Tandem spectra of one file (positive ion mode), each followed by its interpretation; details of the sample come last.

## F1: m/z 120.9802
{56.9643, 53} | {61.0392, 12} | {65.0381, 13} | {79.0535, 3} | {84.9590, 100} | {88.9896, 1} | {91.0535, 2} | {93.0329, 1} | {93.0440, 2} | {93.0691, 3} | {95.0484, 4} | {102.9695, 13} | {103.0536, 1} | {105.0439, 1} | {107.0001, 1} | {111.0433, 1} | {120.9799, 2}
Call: Likely calcium adduct ion: CaCH5O4+. tR 111 s.

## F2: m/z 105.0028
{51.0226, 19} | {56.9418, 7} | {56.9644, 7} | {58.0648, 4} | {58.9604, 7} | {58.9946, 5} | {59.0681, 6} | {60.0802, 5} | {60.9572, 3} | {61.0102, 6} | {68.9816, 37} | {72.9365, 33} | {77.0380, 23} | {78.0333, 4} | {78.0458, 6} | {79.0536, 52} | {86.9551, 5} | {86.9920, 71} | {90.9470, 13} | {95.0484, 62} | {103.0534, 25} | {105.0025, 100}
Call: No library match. Formula: undetermined. Neutral losses: H2O to 86.9920, 2 H2O to 68.9816, C2H6O to 58.9604. tR 111 s.

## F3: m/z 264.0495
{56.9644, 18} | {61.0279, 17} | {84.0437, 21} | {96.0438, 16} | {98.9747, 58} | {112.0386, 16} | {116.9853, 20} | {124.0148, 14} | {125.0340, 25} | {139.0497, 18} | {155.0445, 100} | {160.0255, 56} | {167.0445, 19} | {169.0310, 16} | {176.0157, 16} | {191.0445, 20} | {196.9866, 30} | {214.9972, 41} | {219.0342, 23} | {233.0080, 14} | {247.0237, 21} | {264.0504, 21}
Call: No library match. Formula: undetermined. Fragments with one fitting formula: 155.0445 C6H7N2O3+, 125.0340 C5H5N2O2+, 112.0386 C5H6NO2+, 96.0438 C5H6NO+, 84.0437 C4H6NO+, 61.0279 C2H5O2+. Commonly read as 84.0437 (glutamate or glutamine fragment), though other structures fit. tR 111 s.

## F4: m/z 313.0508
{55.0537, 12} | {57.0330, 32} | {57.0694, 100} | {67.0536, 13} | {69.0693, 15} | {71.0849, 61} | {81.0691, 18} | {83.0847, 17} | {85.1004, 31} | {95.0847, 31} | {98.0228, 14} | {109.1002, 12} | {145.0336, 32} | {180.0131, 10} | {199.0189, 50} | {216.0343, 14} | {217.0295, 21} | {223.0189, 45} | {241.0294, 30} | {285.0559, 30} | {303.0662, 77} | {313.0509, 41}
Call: Best ion formula, uncertain: C12H14ClN4O2S+. The call may need more than this one scan. tR 111 s.
Peak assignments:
313.0509 C12H14ClN4O2S+ (precursor)
285.0559 C11H14ClN4OS+ loss of CO
241.0294 C9H10ClN4S+ loss of C3H4O2
216.0343 C8H11ClN3S+ loss of C4H3NO2
109.1002 C8H13+
98.0228 C4H4NO2+
95.0847 C7H11+
83.0847 C6H11+
81.0691 C6H9+
71.0849 C5H11+
69.0693 C5H9+
67.0536 C5H7+
57.0694 C4H9+
57.0330 C3H5O+
55.0537 C4H7+
Ranked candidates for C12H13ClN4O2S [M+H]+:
Cc1cc(C)nc(NS(=O)(=O)c2ccc(N)c(Cl)c2)n1 (39%)
Cc1cc(C)nc(NS(=O)(=O)c2ccc(N)cc2Cl)n1 (3%)
none of these (58%)

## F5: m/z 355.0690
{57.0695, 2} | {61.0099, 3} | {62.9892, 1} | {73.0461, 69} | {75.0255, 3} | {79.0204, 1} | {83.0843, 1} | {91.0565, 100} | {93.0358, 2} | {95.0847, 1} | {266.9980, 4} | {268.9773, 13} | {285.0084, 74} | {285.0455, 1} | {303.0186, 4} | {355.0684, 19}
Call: Likely siloxane background ion. tR 112 s.

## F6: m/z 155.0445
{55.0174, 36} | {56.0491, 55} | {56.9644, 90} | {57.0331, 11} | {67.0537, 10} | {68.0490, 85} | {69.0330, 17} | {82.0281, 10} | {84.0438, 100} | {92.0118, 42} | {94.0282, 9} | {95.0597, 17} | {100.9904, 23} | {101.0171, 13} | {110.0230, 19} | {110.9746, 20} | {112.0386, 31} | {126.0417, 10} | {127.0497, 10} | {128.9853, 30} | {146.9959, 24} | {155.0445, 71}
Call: C6H7N2O3+; most likely C6H6N2O3 as [M+H]+. No structure assigned. tR 112 s.
Peak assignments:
155.0445 C6H7N2O3+ (precursor)
127.0497 C5H7N2O2+ loss of CO
112.0386 C5H6NO2+ loss of HNCO
110.0230 C5H4NO2+ loss of CH3NO
94.0282 C5H4NO+ loss of CH3NO2
84.0438 C4H6NO+ loss of C2HNO2
82.0281 C4H4NO+ loss of C2H3NO2
69.0330 C4H5O+ loss of C2H2N2O2
68.0490 C4H6N+ loss of C2HNO3
67.0537 C5H7+ loss of CN2O3
57.0331 C3H5O+ loss of C3H2N2O2
56.0491 C3H6N+ loss of C3HNO3
55.0174 C3H3O+ loss of C3H4N2O2
Ranked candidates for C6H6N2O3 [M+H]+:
2-(2,4-dioxo-1H-pyrimidin-5-yl)acetaldehyde, O=CCc1c[nH]c(=O)[nH]c1=O (35%)
2-(2,4-dioxo-1H-pyrimidin-6-yl)acetaldehyde, O=CCc1cc(=O)[nH]c(=O)[nH]1 (4%)
none of these (61%)

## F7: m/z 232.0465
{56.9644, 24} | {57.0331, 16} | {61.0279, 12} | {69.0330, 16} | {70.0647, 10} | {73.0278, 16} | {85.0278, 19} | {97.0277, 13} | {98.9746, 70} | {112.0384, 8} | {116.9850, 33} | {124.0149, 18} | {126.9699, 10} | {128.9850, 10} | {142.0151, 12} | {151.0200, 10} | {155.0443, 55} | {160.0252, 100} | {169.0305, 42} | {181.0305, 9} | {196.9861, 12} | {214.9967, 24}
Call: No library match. Formula: undetermined. Fragments with one fitting formula: 155.0443 C6H7N2O3+, 112.0384 C5H6NO2+, 97.0277 C5H5O2+, 85.0278 C4H5O2+, 73.0278 C3H5O2+, 70.0647 C4H8N+, 69.0330 C4H5O+, 61.0279 C2H5O2+, 57.0331 C3H5O+. tR 112 s.

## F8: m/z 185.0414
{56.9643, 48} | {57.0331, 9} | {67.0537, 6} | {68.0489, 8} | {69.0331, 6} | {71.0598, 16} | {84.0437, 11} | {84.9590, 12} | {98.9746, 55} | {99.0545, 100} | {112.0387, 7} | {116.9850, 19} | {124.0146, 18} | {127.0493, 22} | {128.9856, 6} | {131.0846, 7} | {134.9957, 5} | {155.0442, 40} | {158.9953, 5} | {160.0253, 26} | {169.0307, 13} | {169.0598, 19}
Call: Best ion formula, uncertain: C6H10NaO5+. A better scan would help confirm this. Much of the strong signal is not assigned to this ion. tR 112 s.

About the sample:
Organism or sample type: Homo sapiens
Instrument: Orbitrap Fusion Lumos
Material: plasma (NIST RM 8231 suite)
Method: C18 HSS T3, positive mode
Group: suite 1 material B
Extract: cold ethanol protein precipitation
Title: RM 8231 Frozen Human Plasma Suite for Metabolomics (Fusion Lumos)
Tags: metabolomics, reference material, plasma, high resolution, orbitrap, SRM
